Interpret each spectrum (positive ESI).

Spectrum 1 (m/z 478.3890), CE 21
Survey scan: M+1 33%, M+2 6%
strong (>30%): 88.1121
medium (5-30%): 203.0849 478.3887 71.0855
Ion formula probably C29H52NO4+. Estimated probability 0.74. RT 533 s.
Fragment ions: 71.0855 C5H11+; 88.1121 C5H14N+; 478.3887 C29H52NO4+ precursor

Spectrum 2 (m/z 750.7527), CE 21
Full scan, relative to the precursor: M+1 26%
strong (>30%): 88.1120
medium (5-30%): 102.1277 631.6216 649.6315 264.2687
Unassigned. RT 533 s.

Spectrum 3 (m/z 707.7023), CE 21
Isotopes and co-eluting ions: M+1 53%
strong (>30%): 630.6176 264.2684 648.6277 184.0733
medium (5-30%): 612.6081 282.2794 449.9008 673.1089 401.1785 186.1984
Precursor loses C3H9N to 648.6277. Ranked ion formulas (unconfirmed): C45H91N2O3+ 0.73. The first would be C45H90N2O3 as [M+H]+. Assuming C45H91N2O3+: fragment formulas: 648.6277 C42H82NO3+, 630.6176 C42H80NO2+, 612.6081 C42H78NO+, 282.2794 C18H36NO+, 264.2684 C18H34N+. RT 534 s.

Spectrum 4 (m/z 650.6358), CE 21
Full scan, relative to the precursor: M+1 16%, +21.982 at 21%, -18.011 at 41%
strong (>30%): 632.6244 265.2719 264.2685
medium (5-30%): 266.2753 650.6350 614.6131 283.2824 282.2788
Ion formula probably C42H82NO3+. What was isolated is the M+2 isotope of that ion. RT 534 s.

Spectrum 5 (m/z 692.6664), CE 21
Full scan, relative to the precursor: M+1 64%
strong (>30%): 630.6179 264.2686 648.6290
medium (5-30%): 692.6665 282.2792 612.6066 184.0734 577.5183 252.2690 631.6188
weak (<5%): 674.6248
Reads as inorganic or metal-containing ion. Estimated probability 0.80. RT 534 s.

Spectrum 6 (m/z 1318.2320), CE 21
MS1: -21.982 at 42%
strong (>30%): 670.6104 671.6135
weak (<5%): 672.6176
Ion formula probably C84H162N2NaO6+. Another ion of the same compound would help confirm this. Much of the strong signal is not assigned to this ion. RT 534 s.

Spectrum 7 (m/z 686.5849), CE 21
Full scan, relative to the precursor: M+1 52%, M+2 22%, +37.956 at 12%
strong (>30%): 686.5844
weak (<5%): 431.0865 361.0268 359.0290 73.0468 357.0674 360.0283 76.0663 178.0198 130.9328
Ion formula probably C42H81KNO3+. Another ion of the same compound would help confirm this. RT 535 s.

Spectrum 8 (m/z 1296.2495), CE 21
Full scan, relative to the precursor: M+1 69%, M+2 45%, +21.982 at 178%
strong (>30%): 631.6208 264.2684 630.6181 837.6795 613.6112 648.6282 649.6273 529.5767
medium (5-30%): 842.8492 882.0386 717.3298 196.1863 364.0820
Ion formula C84H163N2O6+; adduct and structure open. A better scan would help confirm this. Much of the strong signal is not assigned to this ion. RT 536 s.

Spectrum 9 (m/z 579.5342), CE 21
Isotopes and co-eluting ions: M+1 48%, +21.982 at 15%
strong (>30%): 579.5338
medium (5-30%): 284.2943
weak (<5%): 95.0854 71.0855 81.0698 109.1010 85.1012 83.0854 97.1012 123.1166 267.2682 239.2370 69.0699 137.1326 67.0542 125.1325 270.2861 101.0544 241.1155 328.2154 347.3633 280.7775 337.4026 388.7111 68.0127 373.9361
Ion formula probably C37H71O4+. Estimated probability 0.59. RT 537 s.
Fragment ions: 67.0542 C5H7+; 69.0699 C5H9+; 71.0855 C5H11+; 81.0698 C6H9+; 83.0854 C6H11+; 85.1012 C6H13+; 95.0854 C7H11+; 97.1012 C7H13+; 109.1010 C8H13+; 123.1166 C9H15+; 125.1325 C9H17+; 137.1326 C10H17+; 239.2370 C16H31O+; 267.2682 C18H35O+; 579.5338 C37H71O4+ precursor

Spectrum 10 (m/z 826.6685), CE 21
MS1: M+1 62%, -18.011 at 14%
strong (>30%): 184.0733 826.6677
Probably PC O-40:3, C48H92NO7P, as [M+H]+. Estimated probability 0.81. RT 537 s.
Fragment ions: 184.0733 C5H15NO4P+; 826.6677 C48H93NO7P+ precursor

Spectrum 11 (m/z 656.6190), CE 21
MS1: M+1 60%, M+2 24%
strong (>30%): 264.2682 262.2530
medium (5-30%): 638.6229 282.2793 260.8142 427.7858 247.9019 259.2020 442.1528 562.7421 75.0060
Ranked ion formulas (unconfirmed): C40H82NO5+ 0.53. The first would be C40H78O5 as [M+NH4]+. Assuming C40H82NO5+: fragments: 282.2793 C18H36NO+, 264.2682 C18H34N+, 262.2530 C18H32N+. RT 538 s.

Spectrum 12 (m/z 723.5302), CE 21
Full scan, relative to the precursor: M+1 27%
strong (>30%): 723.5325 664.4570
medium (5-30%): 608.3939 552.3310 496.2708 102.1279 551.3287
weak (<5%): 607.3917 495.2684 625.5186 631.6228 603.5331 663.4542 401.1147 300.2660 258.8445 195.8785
Precursor loses C3H9N to 664.4570. Ranked ion formulas (unconfirmed): C44H71N2O6+ 0.10. RT 538 s.

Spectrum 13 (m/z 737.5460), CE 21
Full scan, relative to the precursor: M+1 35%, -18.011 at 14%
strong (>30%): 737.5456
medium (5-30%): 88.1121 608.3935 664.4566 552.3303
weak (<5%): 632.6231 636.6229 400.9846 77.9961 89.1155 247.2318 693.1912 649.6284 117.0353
Ranked ion formulas (unconfirmed): C45H73N2O6+ 0.13. RT 539 s.

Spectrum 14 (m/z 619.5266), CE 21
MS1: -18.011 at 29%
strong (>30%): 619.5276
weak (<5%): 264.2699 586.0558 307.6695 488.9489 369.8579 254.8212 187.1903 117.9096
Ion formula C37H72NaO5+; adduct and structure open. Another ion of the same compound would help confirm this. RT 539 s.

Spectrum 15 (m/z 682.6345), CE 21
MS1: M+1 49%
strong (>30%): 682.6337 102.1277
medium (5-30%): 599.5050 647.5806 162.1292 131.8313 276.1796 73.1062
Ion formula probably C42H84NO5+. A better scan would help confirm this. RT 540 s.

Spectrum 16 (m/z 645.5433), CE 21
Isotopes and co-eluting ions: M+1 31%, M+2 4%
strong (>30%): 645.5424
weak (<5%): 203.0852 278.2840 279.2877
Ion formula C39H74NaO5+; adduct and structure open. Another ion of the same compound would help confirm this. RT 541 s.

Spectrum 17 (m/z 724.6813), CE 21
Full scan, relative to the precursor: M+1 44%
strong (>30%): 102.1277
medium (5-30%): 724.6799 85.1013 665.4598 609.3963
Ion formula probably C45H90NO5+. Estimated probability 0.70. RT 541 s.
Fragment ions: 85.1013 C6H13+; 724.6799 C45H90NO5+ precursor

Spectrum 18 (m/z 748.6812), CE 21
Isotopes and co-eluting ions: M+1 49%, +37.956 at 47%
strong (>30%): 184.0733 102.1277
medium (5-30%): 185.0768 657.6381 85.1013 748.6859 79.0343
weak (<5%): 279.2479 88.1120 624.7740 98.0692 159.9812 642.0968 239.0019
No annotation. RT 541 s.

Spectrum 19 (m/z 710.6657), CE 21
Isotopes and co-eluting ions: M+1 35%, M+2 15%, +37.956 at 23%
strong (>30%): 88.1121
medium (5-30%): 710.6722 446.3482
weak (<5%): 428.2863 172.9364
Ion formula probably C44H88NO5+. Estimated probability 0.89. RT 542 s.
Fragment ions: 88.1121 C5H14N+; 710.6722 C44H88NO5+ precursor

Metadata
Source: Homo sapiens; human cytomegalovirus
Acquired on: Thermo Orbitrap Exploris 240
Treatment: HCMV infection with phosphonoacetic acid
Dose: 100 ug/mL
Strain: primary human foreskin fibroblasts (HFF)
Material: cultured primary fibroblast cells
Method: positive mode, reversed phase C18
Time: 72 hours post infection
Dataset: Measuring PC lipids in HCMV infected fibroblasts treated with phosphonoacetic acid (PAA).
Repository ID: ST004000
